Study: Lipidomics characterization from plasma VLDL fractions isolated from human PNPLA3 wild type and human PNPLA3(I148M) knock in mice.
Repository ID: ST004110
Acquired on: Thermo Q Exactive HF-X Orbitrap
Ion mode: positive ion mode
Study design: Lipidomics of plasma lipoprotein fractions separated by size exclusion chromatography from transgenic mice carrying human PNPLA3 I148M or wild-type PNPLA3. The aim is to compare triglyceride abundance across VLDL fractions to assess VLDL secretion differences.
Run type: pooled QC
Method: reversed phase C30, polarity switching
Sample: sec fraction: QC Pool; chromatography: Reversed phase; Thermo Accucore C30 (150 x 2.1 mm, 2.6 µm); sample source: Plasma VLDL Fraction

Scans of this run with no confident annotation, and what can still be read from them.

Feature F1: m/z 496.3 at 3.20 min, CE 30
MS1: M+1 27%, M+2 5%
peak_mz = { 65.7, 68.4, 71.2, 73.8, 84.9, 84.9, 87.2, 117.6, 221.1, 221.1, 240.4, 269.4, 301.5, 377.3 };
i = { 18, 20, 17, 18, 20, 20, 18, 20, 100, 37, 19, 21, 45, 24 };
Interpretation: Composition C24H51NO7P+; not identified further. A better scan would help confirm this.

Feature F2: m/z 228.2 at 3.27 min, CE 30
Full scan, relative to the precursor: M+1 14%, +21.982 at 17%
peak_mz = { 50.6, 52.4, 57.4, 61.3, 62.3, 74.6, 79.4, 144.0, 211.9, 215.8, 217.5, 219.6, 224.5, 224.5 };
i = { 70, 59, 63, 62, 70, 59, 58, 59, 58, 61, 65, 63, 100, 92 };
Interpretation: Composition C13H26NO2+; not identified further. A better scan would help confirm this.

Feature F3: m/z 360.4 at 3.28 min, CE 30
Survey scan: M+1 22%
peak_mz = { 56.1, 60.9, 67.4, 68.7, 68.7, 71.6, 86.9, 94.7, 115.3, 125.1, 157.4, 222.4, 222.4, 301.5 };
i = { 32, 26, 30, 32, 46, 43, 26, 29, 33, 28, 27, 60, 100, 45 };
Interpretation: Composition C25H46N+; not identified further. A better scan would help confirm this.

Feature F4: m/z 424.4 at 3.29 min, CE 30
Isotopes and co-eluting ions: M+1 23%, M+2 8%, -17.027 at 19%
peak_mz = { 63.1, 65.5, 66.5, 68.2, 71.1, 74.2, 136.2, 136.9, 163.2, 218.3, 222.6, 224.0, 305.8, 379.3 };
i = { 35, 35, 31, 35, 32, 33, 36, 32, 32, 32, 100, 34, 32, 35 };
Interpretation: Composition C22H50NO6+; not identified further. A better scan would help confirm this.

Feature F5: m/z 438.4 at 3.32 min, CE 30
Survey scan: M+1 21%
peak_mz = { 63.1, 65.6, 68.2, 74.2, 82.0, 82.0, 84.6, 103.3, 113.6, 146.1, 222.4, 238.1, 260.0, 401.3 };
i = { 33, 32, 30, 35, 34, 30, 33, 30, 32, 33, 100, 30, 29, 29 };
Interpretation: Composition C23H52NO6+; not identified further. A better scan would help confirm this.

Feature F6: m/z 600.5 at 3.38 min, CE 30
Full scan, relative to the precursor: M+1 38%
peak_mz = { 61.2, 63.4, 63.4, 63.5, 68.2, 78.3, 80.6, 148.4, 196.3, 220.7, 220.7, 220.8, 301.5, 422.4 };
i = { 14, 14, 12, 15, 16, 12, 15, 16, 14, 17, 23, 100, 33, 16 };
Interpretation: Composition C30H66NO10+; not identified further. A better scan would help confirm this.

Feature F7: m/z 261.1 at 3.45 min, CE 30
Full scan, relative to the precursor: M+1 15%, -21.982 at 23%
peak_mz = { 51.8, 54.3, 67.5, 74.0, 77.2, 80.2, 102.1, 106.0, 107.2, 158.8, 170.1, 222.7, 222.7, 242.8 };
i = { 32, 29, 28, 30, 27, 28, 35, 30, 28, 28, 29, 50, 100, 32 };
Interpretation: Best ion formula, uncertain: C13H18NaO4+. Another ion of the same compound would help confirm this.

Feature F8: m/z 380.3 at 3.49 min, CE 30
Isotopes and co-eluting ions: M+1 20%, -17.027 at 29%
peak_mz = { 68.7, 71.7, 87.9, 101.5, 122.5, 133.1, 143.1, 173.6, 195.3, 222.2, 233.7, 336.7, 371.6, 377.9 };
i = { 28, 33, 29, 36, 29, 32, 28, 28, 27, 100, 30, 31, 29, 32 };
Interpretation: Best ion formula, uncertain: C20H46NO5+. A better scan would help confirm this.

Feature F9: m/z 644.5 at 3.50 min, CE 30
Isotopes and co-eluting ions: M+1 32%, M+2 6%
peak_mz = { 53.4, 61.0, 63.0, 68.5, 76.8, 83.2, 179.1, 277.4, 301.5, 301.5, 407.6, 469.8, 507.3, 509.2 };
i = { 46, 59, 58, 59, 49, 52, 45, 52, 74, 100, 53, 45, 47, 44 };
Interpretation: Composition C32H70NO11+; not identified further. A better scan would help confirm this.

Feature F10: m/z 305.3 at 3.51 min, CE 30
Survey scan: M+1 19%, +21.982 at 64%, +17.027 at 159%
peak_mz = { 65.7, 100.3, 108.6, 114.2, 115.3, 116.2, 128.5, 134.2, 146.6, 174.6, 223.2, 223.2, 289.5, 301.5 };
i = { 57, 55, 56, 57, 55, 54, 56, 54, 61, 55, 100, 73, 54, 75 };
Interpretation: Best ion formula, uncertain: C17H37O4+. This spectrum alone may not be enough to confirm it.

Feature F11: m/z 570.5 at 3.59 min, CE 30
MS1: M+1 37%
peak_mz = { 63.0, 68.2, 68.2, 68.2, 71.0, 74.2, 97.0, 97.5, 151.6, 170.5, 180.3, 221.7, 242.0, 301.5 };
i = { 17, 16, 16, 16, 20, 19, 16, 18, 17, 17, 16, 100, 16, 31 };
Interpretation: Composition C29H64NO9+; not identified further. A better scan would help confirm this.

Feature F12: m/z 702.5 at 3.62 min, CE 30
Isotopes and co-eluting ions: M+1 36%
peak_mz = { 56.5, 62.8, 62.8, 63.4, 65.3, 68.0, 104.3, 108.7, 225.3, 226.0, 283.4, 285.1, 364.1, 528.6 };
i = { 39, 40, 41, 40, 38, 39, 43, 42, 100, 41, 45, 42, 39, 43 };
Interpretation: Best ion formula, uncertain: C35H76NO12+. A better scan would help confirm this.

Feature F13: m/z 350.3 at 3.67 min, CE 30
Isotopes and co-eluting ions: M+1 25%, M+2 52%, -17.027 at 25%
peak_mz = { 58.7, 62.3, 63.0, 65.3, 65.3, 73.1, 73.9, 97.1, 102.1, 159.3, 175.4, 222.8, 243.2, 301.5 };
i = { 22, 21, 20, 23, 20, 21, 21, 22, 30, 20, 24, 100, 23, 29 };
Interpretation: Best ion formula, uncertain: C19H44NO4+. A better scan would help confirm this.

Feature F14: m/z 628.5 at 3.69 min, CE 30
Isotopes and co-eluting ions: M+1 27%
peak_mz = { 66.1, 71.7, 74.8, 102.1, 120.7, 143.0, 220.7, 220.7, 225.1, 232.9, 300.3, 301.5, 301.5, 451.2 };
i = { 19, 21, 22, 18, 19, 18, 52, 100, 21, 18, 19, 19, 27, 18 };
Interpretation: Composition C32H70NO10+; not identified further. A better scan would help confirm this.

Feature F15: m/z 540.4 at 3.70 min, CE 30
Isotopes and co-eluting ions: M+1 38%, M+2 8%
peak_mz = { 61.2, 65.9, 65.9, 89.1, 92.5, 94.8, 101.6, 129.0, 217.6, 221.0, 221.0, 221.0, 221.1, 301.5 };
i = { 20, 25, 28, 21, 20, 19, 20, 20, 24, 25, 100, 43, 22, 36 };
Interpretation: Composition C28H62NO8+; not identified further. A better scan would help confirm this.
